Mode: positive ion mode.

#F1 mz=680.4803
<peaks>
1) 551.3234 100 [C34H48O4P+]
2) 495.2585 72
3) 607.3874 62 [C38H56O4P+]
4) 608.3893 41
5) 552.3310 34 [C34H49O4P+•]
6) 496.2670 32
7) 663.4512 27 [C42H64O4P+]
8) 439.1956 20
9) 664.4561 20 [C42H65O4P+•]
10) 440.1971 9
11) 609.3973 7
12) 665.4340 7
13) 439.1632 6
14) 495.1836 5
15) 147.1050 4
16) 497.2781 4
17) 363.1867 4
18) 288.3229 4
19) 497.9977 3
</peaks>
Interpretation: Likely Tris(2,4-di-tert-butylphenyl)phosphate, CC(C)(C)c1ccc(OP(=O)(Oc2ccc(C(C)(C)C)cc2C(C)(C)C)Oc2ccc(C(C)(C)C)cc2C(C)(C)C)c(C(C)(C)C)c1 (C42H63O4P, [M+NH4]+). Likely class: Organic phosphoric acids and derivatives. RT 707 s.
Possible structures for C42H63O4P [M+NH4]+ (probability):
- Tris(2,4-di-tert-butylphenyl)phosphate, CC(C)(C)c1ccc(OP(=O)(Oc2ccc(C(C)(C)C)cc2C(C)(C)C)Oc2ccc(C(C)(C)C)cc2C(C)(C)C)c(C(C)(C)C)c1: 0.80
- not listed: 0.20

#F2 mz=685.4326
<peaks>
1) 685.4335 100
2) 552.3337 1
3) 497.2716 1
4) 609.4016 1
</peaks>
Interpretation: Best ion formula, uncertain: C42H63NaO4P+. Another ion of the same compound would help confirm this. RT 708 s.

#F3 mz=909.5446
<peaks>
1) 283.0183 100
2) 649.5171 15
3) 286.9911 13 [C8H9NaO8P+]
4) 909.5436 11 [precursor]
5) 627.5317 11
6) 282.9802 9
7) 341.3018 8 [C21H41O3+]
8) 226.9565 7
9) 247.1627 7
10) 200.9509 6
11) 270.9729 6
12) 184.0712 5
13) 651.5248 5
14) 629.5449 5
15) 744.4749 5
16) 284.0150 4
17) 627.4033 4
18) 605.7941 4
19) 907.5094 4
20) 625.5063 4
21) 575.3998 4
22) 308.8961 4
</peaks>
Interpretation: Tentatively the lipid PI 38:4 (C47H83O13P, [M+Na]+). RT 792 s.

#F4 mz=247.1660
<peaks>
1) 124.0865 100 [C6H10N3+]
2) 148.0863 20 [C8H10N3+]
3) 107.0621 16
4) 125.0891 11
5) 149.0954 8
6) 147.0826 4
7) 213.8791 4
8) 134.0968 3
</peaks>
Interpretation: Best ion formula, uncertain: C12H19N6+. RT 797 s.

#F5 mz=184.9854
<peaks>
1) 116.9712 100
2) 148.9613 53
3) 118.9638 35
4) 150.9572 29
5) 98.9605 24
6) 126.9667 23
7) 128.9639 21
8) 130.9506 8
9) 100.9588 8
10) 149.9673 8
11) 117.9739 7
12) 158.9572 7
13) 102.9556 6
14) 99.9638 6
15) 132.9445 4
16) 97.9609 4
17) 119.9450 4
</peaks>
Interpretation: Reads as inorganic or metal-containing ion. RT 800 s.

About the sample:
Organism: Mus musculus
MS platform: maXis
Material: stomach
Health: healthy
Method: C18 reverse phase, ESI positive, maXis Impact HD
Extract: methanol-water (7:3)
Treatment: vehicle gavage
Background: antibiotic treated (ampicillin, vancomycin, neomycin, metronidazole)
Data set: Antibiotic Mice All Tissue
Accession: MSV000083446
